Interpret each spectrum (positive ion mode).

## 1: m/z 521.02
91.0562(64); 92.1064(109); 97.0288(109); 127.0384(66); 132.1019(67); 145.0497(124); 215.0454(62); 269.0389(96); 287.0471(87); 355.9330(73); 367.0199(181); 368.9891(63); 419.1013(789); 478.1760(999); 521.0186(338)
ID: Low-mass fragments fit 132.1019 C6H14NO2+, 97.0288 C5H5O2+. tR 251 s.

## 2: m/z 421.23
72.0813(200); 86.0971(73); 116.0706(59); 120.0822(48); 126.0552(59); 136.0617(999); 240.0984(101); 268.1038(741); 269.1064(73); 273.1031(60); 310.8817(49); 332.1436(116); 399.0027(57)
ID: Low-mass fragments fit 136.0617 C5H6N5+, 126.0552 C6H8NO2+, 116.0706 C5H10NO2+, 86.0971 C5H12N+, 72.0813 C4H10N+. Possible markers: 136.0617 (protonated adenine). tR 252 s.

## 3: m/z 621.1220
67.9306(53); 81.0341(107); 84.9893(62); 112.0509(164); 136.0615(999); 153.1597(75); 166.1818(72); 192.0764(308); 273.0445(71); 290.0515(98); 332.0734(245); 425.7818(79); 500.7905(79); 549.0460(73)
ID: Low-mass fragments fit 112.0509 C4H6N3O+, 81.0341 C5H5O+. tR 253 s.

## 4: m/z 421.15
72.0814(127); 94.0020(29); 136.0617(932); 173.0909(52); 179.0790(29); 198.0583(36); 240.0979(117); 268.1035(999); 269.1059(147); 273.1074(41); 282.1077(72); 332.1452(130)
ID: Low-mass fragments fit 136.0617 C5H6N5+, 72.0814 C4H10N+. Possible markers: 136.0617 (protonated adenine). tR 254 s.

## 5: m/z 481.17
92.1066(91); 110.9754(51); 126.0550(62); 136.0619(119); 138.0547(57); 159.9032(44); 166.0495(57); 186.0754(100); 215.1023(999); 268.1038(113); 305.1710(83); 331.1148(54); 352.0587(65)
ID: Low-mass fragments fit 136.0619 C5H6N5+, 126.0550 C6H8NO2+. tR 256 s.

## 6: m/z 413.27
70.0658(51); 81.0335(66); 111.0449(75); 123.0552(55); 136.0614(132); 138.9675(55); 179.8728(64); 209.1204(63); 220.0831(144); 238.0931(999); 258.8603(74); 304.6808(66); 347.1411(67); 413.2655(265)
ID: Low-mass fragments fit 123.0552 C6H7N2O+, 111.0449 C6H7O2+, 81.0335 C5H5O+, 70.0658 C4H8N+. tR 256 s.

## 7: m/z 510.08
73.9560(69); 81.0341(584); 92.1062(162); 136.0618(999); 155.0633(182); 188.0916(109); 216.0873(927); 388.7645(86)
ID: Low-mass fragments fit 136.0618 C5H6N5+, 81.0341 C5H5O+. Possible markers: 136.0618 (protonated adenine). tR 273 s.

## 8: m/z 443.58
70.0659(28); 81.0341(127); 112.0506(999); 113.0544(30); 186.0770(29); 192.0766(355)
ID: Low-mass fragments fit 112.0506 C4H6N3O+, 81.0341 C5H5O+. tR 284 s.

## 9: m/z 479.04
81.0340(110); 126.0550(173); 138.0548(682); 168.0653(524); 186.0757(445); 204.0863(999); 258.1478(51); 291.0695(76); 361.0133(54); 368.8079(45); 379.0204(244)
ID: Low-mass fragments fit 126.0550 C6H8NO2+, 81.0340 C5H5O+. tR 292 s.

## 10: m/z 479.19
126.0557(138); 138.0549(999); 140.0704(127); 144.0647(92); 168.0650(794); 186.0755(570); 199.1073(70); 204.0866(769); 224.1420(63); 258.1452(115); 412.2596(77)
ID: Low-mass fragments fit 138.0549 C7H8NO2+, 126.0557 C6H8NO2+. tR 294 s.

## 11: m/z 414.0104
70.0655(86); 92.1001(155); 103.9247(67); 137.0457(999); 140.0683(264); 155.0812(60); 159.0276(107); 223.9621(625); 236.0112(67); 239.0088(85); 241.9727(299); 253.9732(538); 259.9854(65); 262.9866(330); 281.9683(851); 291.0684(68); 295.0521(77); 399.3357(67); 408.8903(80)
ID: Likely inorganic or metal-containing ion. tR 308 s.

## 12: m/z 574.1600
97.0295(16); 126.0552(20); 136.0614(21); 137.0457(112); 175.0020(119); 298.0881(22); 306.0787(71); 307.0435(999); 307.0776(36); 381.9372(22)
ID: Low-mass fragments fit 137.0457 C5H5N4O+. tR 309 s.

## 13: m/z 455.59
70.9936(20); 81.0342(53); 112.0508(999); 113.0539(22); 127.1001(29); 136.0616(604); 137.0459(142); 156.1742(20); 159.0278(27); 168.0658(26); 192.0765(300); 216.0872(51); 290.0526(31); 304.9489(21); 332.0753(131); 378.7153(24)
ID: Low-mass fragments fit 137.0459 C5H5N4O+, 112.0508 C4H6N3O+, 81.0342 C5H5O+. tR 309 s.

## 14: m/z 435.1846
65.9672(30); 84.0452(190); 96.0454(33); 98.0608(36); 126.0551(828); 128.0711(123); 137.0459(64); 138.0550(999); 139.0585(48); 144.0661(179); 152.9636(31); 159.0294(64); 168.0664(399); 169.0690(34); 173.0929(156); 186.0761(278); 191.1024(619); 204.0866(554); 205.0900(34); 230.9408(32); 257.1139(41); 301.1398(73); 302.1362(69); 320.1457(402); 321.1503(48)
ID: Low-mass fragments fit 173.0929 C7H13N2O3+, 168.0664 C8H10NO3+, 159.0294 C6H7O5+, 144.0661 C6H10NO3+, 138.0550 C7H8NO2+, 137.0459 C5H5N4O+, 128.0711 C6H10NO2+, 126.0551 C6H8NO2+. tR 311 s.

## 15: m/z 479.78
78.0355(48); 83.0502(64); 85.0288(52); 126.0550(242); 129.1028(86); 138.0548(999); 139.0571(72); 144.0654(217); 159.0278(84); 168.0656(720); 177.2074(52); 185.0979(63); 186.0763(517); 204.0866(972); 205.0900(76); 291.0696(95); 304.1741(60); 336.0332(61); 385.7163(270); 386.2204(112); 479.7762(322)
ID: Low-mass fragments fit 168.0656 C8H10NO3+, 144.0654 C6H10NO3+, 129.1028 C6H13N2O+, 126.0550 C6H8NO2+, 85.0288 C4H5O2+. tR 312 s.

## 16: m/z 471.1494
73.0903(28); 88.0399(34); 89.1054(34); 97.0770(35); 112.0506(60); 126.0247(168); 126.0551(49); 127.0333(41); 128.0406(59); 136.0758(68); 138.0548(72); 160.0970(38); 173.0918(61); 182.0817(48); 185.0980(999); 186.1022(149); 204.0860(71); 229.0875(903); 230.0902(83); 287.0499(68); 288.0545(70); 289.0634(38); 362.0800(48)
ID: Low-mass fragments fit 136.0758 C8H10NO+, 112.0506 C4H6N3O+. tR 313 s.

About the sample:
Organism: Theonella swinhoei
MS platform: Q Exactive
Preparation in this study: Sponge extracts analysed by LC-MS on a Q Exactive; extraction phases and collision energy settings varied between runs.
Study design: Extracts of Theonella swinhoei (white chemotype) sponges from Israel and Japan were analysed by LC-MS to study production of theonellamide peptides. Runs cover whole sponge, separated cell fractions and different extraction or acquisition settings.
Sample: material: sponge tissue
Title: Theonella swinhoei (white chemotype)
